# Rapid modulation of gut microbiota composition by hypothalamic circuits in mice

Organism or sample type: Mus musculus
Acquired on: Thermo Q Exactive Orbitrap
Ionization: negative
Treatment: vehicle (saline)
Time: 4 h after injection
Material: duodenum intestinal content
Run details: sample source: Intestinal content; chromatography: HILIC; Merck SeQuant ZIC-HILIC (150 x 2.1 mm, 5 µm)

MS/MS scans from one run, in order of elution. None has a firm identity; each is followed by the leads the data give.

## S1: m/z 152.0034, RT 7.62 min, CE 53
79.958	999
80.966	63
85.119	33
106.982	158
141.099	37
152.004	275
Likely inorganic or metal-containing ion. (p = 0.80)

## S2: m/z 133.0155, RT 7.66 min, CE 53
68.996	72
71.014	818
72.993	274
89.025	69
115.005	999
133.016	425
Mass differences fit H2O to 115.005. Low-mass fragments fit 89.025 C3H5O3-, 72.993 C2HO3-, 71.014 C3H3O2-. Formula: undetermined. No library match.

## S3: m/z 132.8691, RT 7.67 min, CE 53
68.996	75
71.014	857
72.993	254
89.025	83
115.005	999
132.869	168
Formula: undetermined. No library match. The spectrum may be mixed.

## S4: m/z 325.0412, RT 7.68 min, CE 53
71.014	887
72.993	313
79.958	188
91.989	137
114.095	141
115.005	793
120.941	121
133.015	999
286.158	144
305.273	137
Low-mass fragments fit 72.993 C2HO3-, 71.014 C3H3O2-. Formula: undetermined. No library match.

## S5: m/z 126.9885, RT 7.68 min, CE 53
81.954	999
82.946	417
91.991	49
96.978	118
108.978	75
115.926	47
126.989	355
Likely inorganic or metal-containing ion. (p = 0.80) The spectrum may be mixed.

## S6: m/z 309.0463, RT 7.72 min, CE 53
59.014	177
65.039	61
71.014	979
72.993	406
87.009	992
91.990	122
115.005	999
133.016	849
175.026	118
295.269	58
C10H13O11-; most likely C10H14O11 as [M-H]-. No structure assigned. This scan alone may not settle the call. (p = 0.77).
Peaks:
- m/z 59.014 C2H3O2-
- m/z 65.039 C5H5-
- m/z 71.014 C3H3O2-
- m/z 72.993 C2HO3-
- m/z 87.009 C3H3O3-
- m/z 175.026 C6H7O6-

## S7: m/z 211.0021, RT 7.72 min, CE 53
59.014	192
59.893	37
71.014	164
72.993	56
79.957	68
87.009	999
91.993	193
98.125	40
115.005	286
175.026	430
Ion formula probably C6H8ClO6-. (p = 0.65).
Ranked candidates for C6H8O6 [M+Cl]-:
- Ascorbic acid, O=C1OC(C(O)CO)C(O)=C1O 0.38
- something else 0.62
Peaks:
- m/z 59.014 C2H3O2-
- m/z 71.014 C3H3O2-
- m/z 72.993 C2HO3-
- m/z 87.009 C3H3O3-
- m/z 175.026 C6H7O6- (HCl lost)

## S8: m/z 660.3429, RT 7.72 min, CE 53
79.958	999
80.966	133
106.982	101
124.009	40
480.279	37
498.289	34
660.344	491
C32H54NO11S-; most likely C32H55NO11S as [M-H]-. No structure assigned. (p = 0.81).
Ranked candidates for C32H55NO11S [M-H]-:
- CC(CCC(=O)NCCS(=O)(=O)O)C1CCC2C3C(O)CC4CC(OC5OC(CO)C(O)C(O)C5O)CCC4(C)C3CCC12C (in silico) 0.13
- CC(CCC(=O)NCCS(=O)(=O)O)C1CCC2C3CCC4CC(OC5OC(CO)C(O)C(O)C5O)CCC4(C)C3CC(O)C12C (in silico) 0.05
- something else 0.82
Peaks:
- m/z 80.966 HO3S-
- m/z 660.344 C32H54NO11S- (precursor)

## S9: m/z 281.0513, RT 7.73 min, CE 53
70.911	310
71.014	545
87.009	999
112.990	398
Ion formula probably C9H13O10-. (p = 0.89).
Peaks:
- m/z 71.014 C3H3O2-
- m/z 87.009 C3H3O3-

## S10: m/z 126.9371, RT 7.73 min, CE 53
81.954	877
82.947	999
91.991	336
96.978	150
Likely inorganic or metal-containing ion. (p = 0.80)

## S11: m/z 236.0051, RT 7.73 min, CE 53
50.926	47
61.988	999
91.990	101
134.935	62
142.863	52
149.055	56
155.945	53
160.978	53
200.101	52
Candidate ion formulas, none certain: C6H6NO9- (score 0.64, explains 45%); C7H10NO4S2- (score 0.16, explains 45%). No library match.

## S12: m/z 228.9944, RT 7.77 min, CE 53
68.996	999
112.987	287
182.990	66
Ion formula probably C4H3F6O4-. (p = 0.84).
Peaks:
- m/z 68.996 CF3-
- m/z 182.990 C3HF6O2- (CH2O2 lost)

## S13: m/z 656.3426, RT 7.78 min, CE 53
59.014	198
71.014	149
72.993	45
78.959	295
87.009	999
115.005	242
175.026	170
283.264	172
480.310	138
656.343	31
Low-mass fragments fit 71.014 C3H3O2-, 59.014 C2H3O2-. Formula: undetermined. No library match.

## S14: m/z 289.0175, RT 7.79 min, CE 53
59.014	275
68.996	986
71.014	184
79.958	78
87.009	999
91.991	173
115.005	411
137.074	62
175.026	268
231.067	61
Likely Ascorbic acid, O=C1OC(C(O)CO)C(O)=C1O or a close isomer (C6H8O6, [M+CF3COO]-). This ion alone may not settle the call. (p = 0.73).
Peaks:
- m/z 59.014 C2H3O2-
- m/z 68.996 CF3-
- m/z 71.014 C3H3O2-
- m/z 87.009 C3H3O3-
- m/z 115.005 CH4FO5-

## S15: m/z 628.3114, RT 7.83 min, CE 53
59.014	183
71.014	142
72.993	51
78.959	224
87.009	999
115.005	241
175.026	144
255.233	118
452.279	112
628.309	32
Mass differences fit C6H8O6 to 452.279. Low-mass fragments fit 72.993 C2HO3-, 71.014 C3H3O2-, 59.014 C2H3O2-. Formula: undetermined. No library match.

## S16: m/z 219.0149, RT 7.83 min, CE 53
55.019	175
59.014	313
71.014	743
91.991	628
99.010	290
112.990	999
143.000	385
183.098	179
Ion formula C7H7O8-; adduct and structure open. (p = 0.91).
Peaks:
- m/z 55.019 C3H3O-
- m/z 59.014 C2H3O2-
- m/z 71.014 C3H3O2-

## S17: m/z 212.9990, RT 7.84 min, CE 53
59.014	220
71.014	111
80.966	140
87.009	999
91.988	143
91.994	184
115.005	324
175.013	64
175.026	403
Low-mass fragments fit 71.014 C3H3O2-, 59.014 C2H3O2-. Formula: undetermined. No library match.

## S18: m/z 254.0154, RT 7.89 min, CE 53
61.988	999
Candidate ion formulas, none certain: C7H12NO5S2- (score 0.19, explains 58%). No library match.

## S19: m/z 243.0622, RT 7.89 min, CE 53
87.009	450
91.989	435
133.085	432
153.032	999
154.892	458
Ion formula probably C9H11N2O6-.

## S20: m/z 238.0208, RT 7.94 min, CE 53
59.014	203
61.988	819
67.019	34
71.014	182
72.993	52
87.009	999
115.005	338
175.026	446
Ion formula probably C6H8NO9-. (p = 0.51).
Peaks:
- m/z 59.014 C2H3O2-
- m/z 71.014 C3H3O2-
- m/z 72.993 C2HO3-
- m/z 87.009 C3H3O3-

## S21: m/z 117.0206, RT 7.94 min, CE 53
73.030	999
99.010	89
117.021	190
Ion formula probably C5HN4-. This ion alone may not settle the call.

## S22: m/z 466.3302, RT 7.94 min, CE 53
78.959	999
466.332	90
Tentatively the lipid LPE O-18:0 (C23H50NO6P, [M-H]-). (p = 0.65).
Peaks:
- m/z 78.959 O3P-
- m/z 466.332 C23H49NO6P- (precursor)

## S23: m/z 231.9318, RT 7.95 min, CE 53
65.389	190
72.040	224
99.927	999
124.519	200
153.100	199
Likely inorganic or metal-containing ion. This scan alone may not settle the call. (p = 0.78)

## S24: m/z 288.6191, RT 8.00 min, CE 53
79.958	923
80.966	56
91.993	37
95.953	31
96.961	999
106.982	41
Likely multiply charged ion. This ion alone may not settle the call. (p = 0.90)

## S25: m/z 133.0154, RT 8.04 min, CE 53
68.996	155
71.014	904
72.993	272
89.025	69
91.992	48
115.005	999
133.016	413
Ion formula probably C5HN4O-. This scan alone may not settle the call.

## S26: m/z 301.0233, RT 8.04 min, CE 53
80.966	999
C8H13O10S-; most likely C8H14O10S as [M-H]-. No structure assigned. (p = 0.74).
Peaks:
- m/z 80.966 HO3S-

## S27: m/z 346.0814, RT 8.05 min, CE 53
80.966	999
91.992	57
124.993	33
Candidate ion formulas, none certain: C10H20NO10S- (score 0.32, explains 54%). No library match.

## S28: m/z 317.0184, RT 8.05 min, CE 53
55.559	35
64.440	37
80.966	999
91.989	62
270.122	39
Ion formula probably C8H13O11S-. (p = 0.81).
Peaks:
- m/z 80.966 HO3S-

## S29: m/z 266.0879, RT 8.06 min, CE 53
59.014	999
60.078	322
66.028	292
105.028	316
Ion formula probably C9H16NO8-. (p = 0.76).
Peaks:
- m/z 59.014 C2H3O2-

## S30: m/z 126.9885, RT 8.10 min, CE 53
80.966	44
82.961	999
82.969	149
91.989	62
Likely inorganic or metal-containing ion. (p = 0.80)
